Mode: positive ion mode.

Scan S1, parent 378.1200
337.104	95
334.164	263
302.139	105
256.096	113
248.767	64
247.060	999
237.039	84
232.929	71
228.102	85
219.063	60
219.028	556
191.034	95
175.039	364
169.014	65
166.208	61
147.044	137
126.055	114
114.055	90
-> Best ion formula, uncertain: C18H20NO8+. Confidence 0.76. Elutes at 1.8 min.
Peak assignments: 114.055 C5H8NO2+; 126.055 C6H8NO2+; 147.044 C9H7O2+; 169.014 C7H5O5+; 175.039 C10H7O3+; 191.034 C10H7O4+ loss of C8H13NO4; 219.028 C11H7O5+ loss of C7H13NO3; 228.102 C14H14NO2+ loss of C4H6O6; 237.039 C11H9O6+ loss of C7H11NO2; 247.060 C13H11O5+ loss of C5H9NO3; 256.096 C15H14NO3+ loss of C3H6O5

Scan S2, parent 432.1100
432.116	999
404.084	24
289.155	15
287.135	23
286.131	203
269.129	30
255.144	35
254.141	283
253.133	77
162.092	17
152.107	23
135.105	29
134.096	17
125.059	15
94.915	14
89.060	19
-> Low-mass fragments fit 134.096 C9H12N+, 89.060 C4H9O2+. No formula scored well. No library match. Elutes at 2.1 min.

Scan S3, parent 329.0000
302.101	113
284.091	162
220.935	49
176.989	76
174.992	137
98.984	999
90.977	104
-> No formula scored well. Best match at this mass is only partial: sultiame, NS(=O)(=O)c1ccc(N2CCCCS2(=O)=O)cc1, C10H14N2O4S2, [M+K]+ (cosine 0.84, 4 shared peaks). Elutes at 3.5 min.

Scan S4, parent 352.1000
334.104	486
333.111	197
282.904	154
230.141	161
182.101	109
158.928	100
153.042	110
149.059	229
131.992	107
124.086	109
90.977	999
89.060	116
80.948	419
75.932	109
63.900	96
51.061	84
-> Low-mass fragments fit 124.086 C6H10N3+, 89.060 C4H9O2+. No formula scored well. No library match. Elutes at 3.7 min.

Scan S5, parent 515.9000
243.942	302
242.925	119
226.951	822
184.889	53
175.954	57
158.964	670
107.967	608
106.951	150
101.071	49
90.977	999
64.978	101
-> Reads as inorganic or metal-containing ion. Confidence 0.80. Elutes at 7.7 min.

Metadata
Source: Homo sapiens
MS platform: Q Exactive
Run type: standard
Method: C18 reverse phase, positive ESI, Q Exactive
Extract: ethanol-water (9:1)
Keywords: SEED, untargeted metabolomics, fecal
